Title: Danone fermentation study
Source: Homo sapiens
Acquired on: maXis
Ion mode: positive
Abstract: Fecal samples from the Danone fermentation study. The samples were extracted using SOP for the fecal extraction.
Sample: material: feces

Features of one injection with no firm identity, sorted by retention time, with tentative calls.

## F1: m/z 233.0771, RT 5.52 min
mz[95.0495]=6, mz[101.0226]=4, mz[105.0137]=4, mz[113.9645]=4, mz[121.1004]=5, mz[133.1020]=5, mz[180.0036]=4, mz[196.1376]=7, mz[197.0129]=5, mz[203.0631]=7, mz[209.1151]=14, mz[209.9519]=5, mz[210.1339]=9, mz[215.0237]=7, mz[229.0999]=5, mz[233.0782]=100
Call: Best ion formula, uncertain: C11H14NaO4+. A better scan would help confirm this.

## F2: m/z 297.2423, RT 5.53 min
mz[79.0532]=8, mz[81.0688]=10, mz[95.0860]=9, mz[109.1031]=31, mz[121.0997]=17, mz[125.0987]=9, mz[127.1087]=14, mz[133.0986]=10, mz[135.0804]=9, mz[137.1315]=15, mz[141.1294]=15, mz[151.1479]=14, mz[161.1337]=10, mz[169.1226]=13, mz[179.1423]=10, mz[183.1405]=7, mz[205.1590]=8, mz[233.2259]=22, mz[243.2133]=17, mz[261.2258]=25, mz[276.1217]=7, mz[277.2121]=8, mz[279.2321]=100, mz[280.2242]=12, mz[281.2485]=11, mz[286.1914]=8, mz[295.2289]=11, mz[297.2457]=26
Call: Ion formula C18H33O3+; adduct and structure open.

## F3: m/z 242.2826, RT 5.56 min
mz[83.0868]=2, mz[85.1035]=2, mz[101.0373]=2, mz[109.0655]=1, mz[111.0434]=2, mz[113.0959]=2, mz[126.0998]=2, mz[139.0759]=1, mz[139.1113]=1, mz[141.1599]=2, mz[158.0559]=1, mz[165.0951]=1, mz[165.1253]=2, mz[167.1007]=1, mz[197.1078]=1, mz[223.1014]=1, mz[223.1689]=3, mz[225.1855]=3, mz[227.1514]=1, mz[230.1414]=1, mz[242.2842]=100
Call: Best ion formula, uncertain: C16H36N+. A better scan would help confirm this.
